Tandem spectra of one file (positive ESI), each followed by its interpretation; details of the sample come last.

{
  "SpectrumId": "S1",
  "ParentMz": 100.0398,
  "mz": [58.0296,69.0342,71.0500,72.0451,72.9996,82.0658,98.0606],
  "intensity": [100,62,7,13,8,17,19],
  "ann": ["C2H4NO+ (C2H2O lost)","","","C3H6NO+ (CO lost)","","",""]
}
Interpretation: Tentative composition C4H6NO2+. The spectrum may be mixed. RT = 2.3 min Energy setting: 55.

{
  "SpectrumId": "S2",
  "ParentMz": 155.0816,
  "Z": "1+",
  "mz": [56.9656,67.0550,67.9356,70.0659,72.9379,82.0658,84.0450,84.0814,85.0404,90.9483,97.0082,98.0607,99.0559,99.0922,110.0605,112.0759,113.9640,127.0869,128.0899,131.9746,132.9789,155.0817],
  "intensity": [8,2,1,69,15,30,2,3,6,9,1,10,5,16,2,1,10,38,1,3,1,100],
  "ann": ["","","","C4H8N+ (C3H3NO2 lost)","","C5H8N+ (C2H3NO2 lost)","","","C3H5N2O+ (C4H6O lost)","","","C5H8NO+ (C2H3NO lost)","C4H7N2O+ (C3H4O lost)","C5H11N2+ (C2O2 lost)","","","","C6H11N2O+ (CO lost)","","","","precursor"]
}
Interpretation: Likely Cyclo-prolylglycine, O=C1NCC(=O)N2CCCC12 or a close isomer (C7H10N2O2, [M+H]+). Likely class: Carboxylic acids and derivatives. RT = 2.3 min Energy setting: 55.
Possible structures for C7H10N2O2 [M+H]+ (probability): Cyclo-prolylglycine, O=C1NCC(=O)N2CCCC12, p=77%; 3-propylidenepiperazine-2,5-dione, CCC=C1NC(=O)CNC1=O, p=4%; none of these, p=19%

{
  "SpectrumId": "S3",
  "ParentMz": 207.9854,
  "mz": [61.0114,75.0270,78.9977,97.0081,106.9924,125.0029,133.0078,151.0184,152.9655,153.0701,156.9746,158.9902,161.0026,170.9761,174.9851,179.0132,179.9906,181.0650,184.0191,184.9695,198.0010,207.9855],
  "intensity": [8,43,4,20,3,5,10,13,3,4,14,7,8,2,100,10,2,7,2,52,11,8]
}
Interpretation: Reads as inorganic or metal-containing ion. This scan alone may not settle the call. RT = 2.3 min Energy setting: 55.

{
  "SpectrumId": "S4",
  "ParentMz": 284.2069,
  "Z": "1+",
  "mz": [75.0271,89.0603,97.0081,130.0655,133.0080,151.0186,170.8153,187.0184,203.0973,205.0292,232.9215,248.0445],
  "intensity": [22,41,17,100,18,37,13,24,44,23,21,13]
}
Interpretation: No annotation. RT = 2.3 min Energy setting: 55.

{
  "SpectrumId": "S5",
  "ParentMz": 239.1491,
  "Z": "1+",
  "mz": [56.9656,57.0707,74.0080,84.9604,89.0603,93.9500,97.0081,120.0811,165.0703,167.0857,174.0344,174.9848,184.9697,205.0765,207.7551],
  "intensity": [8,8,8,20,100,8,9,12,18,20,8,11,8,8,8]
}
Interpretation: Low-mass fragments fit 120.0811 C8H10N+, 89.0603 C4H9O2+. Often a marker: 89.0603 (polyethylene glycol unit); isomers are possible. Formula candidates: C10H23O6+ 0.14. RT = 2.3 min Energy setting: 55.

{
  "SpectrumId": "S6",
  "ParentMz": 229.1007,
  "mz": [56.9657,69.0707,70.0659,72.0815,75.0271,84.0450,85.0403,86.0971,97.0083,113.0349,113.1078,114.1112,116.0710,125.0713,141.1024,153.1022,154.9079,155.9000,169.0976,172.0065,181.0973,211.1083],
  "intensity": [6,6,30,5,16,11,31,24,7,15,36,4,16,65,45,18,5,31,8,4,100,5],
  "ann": ["","C5H9+ (C5H8N2O2S lost)","C4H8N+ (C6H9NO2S lost)","C4H10N+ (C6H7NO2S lost)","C3H7S+ (C7H10N2O2 lost)","C4H6NO+ (C6H11NOS lost)","C3H5N2O+ (C7H12OS lost)","C5H12N+ (C5H5NO2S lost)","","C4H5N2O2+ (C6H12S lost)","C6H13N2+ (C4H4O2S lost)","","C5H10NO2+ (C5H7NS lost)","C6H9N2O+ (C4H8OS lost)","C7H13N2O+ (C3H4OS lost)","C8H13N2O+ (C2H4OS lost)","","","C8H13N2O2+ (C2H4S lost)","","C9H13N2O2+ (CH4S lost)",""]
}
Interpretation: Tentative composition C10H17N2O2S+. The spectrum may be mixed. RT = 2.3 min Energy setting: 55.
Possible structures for C10H16N2O2S [M+H]+ (probability): cyclo(methionylpropyl), CSCCC1NC(=O)C2CCCN2C1=O, p=22%; none of these, p=78%

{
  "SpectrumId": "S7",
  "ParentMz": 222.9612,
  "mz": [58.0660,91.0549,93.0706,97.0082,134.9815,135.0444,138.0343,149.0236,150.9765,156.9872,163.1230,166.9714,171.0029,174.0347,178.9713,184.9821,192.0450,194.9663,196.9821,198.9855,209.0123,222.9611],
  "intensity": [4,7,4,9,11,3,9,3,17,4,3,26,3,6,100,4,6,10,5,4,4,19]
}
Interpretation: Reads as inorganic or metal-containing ion. The spectrum may be mixed. RT = 2.3 min Energy setting: 55.

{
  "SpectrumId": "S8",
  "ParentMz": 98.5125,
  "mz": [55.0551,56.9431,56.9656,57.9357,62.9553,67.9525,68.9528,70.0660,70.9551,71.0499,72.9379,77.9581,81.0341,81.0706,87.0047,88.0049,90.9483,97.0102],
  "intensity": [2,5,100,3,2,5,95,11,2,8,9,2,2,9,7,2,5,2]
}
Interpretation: Unassigned. The spectrum may be mixed. RT = 2.3 min Energy setting: 55.

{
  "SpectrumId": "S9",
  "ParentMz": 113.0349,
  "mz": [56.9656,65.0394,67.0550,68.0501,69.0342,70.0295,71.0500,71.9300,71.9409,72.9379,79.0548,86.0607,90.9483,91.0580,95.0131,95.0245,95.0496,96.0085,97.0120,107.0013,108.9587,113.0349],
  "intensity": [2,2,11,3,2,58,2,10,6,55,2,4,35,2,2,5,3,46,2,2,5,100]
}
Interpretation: Likely Uracil, O=c1cc[nH]c(=O)[nH]1 (C4H4N2O2, [M+H]+). RT = 2.3 min Energy setting: 55.

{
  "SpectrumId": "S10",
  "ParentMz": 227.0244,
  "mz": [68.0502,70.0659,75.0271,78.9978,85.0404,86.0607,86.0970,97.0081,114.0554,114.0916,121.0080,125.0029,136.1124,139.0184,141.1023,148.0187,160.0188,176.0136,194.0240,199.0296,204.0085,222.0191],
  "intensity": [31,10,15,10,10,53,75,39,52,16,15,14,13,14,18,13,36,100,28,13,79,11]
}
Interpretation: Low-mass fragments fit 85.0404 C3H5N2O+, 68.0502 C4H6N+. The spectrum may be mixed. RT = 2.3 min Energy setting: 55.

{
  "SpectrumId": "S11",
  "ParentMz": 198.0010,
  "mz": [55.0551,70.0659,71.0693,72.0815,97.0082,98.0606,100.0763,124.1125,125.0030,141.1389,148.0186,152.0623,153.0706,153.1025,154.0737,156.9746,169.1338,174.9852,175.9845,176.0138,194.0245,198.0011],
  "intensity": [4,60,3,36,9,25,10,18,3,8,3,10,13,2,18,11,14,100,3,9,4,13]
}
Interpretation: Unassigned. RT = 2.3 min Energy setting: 55.

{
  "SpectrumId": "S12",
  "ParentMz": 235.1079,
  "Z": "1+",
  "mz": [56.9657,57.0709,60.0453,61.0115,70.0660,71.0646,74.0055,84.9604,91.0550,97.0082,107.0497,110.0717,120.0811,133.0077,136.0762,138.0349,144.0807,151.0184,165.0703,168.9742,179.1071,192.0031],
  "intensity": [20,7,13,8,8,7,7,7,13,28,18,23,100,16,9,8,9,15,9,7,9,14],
  "ann": ["","C4H9+ (C8H6N2O3 lost)","C2H6NO+ (C10H9NO2 lost)","","C4H8N+ (C8H7NO3 lost)","","","","C7H7+ (C5H8N2O3 lost)","","C7H7O+ (C5H8N2O2 lost)","","C8H10N+ (C4H5NO3 lost)","","C8H10NO+ (C4H5NO2 lost)","","C10H10N+ (C2H5NO3 lost)","","","","C11H15O2+ (CN2O lost)",""]
}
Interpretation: Tentative composition C12H15N2O3+. RT = 2.3 min Energy setting: 55.
Possible structures for C12H14N2O3 [M+H]+ (probability): CYCLO(-PHE-SER), O=C1NC(Cc2ccccc2)C(=O)NC1CO, p=21%; none of these, p=79%

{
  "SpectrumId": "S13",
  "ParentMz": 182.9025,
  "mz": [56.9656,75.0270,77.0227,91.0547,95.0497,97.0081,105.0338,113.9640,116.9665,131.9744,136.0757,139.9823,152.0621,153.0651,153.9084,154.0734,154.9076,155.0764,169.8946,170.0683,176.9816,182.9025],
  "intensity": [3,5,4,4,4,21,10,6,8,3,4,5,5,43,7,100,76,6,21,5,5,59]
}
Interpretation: Reads as inorganic or metal-containing ion. The spectrum may be mixed. RT = 2.3 min Energy setting: 55.

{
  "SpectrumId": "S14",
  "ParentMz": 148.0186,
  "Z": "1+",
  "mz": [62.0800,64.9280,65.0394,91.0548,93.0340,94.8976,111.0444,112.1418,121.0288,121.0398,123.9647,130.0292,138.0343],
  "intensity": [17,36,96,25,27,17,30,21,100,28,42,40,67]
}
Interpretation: No confident match or formula. RT = 2.3 min Energy setting: 55.

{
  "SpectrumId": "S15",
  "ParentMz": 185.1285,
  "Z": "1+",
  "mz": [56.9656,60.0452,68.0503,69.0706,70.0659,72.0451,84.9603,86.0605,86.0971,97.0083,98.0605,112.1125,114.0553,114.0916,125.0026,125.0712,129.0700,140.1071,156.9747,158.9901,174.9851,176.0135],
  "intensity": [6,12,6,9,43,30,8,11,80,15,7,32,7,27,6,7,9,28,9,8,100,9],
  "ann": ["","C2H6NO+ (C7H11NO lost)","C4H6N+ (C5H11NO2 lost)","C5H9+ (C4H8N2O2 lost)","C4H8N+ (C5H9NO2 lost)","C3H6NO+ (C6H11NO lost)","","C4H8NO+ (C5H9NO lost)","C5H12N+ (C4H5NO2 lost)","","C5H8NO+ (C4H9NO lost)","C7H14N+ (C2H3NO2 lost)","C5H8NO2+ (C4H9N lost)","C6H12NO+ (C3H5NO lost)","","C6H9N2O+ (C3H8O lost)","","C8H14NO+ (CH3NO lost)","","","",""]
}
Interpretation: The ion is C9H17N2O2+. Likely class: Carboxylic acids and derivatives. RT = 2.3 min Energy setting: 55.
Possible structures for C9H16N2O2 [M+H]+ (probability): 3-methyl-6-(2-methylpropyl)piperazine-2,5-dione, CC(C)CC1NC(=O)C(C)NC1=O, p=18%; none of these, p=82%

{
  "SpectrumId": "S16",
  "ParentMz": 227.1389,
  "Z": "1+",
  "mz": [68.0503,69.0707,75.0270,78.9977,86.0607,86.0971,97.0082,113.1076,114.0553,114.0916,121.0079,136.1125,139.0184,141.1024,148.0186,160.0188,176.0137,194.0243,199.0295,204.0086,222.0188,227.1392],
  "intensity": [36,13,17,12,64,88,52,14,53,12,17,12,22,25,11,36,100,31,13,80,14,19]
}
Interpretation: C11H19N2O3+; most likely C11H18N2O3 as [M+H]+. No structure assigned. Some main peaks are unassigned, so the spectrum may be mixed. The spectrum may be mixed. RT = 2.3 min Energy setting: 55.

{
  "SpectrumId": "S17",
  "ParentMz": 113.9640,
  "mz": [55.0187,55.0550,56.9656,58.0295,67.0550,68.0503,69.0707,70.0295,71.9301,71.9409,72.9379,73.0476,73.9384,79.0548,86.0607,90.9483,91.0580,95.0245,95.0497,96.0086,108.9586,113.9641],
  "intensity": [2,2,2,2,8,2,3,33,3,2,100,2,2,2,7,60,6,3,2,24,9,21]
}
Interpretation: Probably not a sample metabolite as such: iron adduct ion, FeC2H4NO+. RT = 2.3 min Energy setting: 55.

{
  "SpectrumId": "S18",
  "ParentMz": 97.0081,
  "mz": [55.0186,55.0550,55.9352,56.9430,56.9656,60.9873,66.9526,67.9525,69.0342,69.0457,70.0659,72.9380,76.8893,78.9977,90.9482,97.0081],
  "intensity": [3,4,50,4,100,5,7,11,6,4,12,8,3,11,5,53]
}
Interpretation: Reads as inorganic or metal-containing ion. RT = 2.4 min Energy setting: 55.

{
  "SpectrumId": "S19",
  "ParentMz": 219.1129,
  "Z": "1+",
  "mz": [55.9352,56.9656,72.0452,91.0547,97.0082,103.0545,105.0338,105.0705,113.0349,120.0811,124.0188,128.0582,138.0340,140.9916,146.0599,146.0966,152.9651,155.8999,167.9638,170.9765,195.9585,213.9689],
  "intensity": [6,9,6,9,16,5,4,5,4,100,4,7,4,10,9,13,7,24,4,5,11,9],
  "ann": ["","","C3H6NO+ (C9H9NO lost)","C7H7+ (C5H8N2O2 lost)","","C8H7+ (C4H8N2O2 lost)","C7H5O+ (C5H10N2O lost)","C8H9+ (C4H6N2O2 lost)","","C8H10N+ (C4H5NO2 lost)","","","","","C9H8NO+ (C3H7NO lost)","C10H12N+ (C2H3NO2 lost)","","","","","",""]
}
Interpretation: C12H15N2O2+; most likely C12H14N2O2 as [M+H]+. No structure assigned. This scan alone may not settle the call. RT = 2.4 min Energy setting: 55.
Possible structures for C12H14N2O2 [M+H]+ (probability): Cyclo(L-Phe-Ala), CC1NC(=O)C(Cc2ccccc2)NC1=O, p=24%; none of these, p=76%

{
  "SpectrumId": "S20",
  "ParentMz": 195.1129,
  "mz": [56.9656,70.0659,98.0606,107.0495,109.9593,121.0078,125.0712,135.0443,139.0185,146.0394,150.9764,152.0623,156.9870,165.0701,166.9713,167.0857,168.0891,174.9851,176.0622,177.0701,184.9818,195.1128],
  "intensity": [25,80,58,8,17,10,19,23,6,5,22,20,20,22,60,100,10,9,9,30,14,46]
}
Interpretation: Tentative composition C10H15N2O2+. Some main peaks are unassigned, so the spectrum may be mixed. The spectrum may be mixed. RT = 2.4 min Energy setting: 55.

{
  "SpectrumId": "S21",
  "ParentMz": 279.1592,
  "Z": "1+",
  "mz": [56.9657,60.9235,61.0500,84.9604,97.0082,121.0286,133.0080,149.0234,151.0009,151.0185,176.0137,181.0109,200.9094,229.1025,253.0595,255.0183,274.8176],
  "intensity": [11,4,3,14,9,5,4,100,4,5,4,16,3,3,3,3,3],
  "ann": ["","","","","","C7H5O2+ (C9H18O2 lost)","","C8H5O3+ (C8H18O lost)","","","","","","","","",""]
}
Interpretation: [M+H]+ of C16H22O4; a weak lead is Dibutyl phthalate, CCCCOC(=O)c1ccccc1C(=O)OCCCC or something close to it. Likely class: Benzene and substituted derivatives. RT = 2.4 min Energy setting: 55.
Possible structures for C16H22O4 [M+H]+ (probability): Dibutyl phthalate, CCCCOC(=O)c1ccccc1C(=O)OCCCC, p=54%; Diisobutyl phthalate, CC(C)COC(=O)c1ccccc1C(=O)OCC(C)C, p=14%; none of these, p=32%

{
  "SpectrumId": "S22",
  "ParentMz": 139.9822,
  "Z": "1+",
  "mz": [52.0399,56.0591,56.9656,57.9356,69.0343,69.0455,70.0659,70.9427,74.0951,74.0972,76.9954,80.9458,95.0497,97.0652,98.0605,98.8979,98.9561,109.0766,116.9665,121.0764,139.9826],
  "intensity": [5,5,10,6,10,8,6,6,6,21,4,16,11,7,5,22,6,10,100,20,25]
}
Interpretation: Reads as inorganic or metal-containing ion. RT = 2.4 min Energy setting: 55.

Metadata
Sample origin: Bacteroides thetaiotaomicron
Mass spectrometer: Thermo Q-Exactive HF
Study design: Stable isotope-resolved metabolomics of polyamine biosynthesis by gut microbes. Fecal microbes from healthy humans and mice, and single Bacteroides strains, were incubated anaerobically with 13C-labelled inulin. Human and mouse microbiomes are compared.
Time: 24 h
Method: Fmoc-derivatization-LC-HRMS
Treatment: 13C-labelled inulin tracer
Strain: ATCC 29148
Material: microbial cells
Study: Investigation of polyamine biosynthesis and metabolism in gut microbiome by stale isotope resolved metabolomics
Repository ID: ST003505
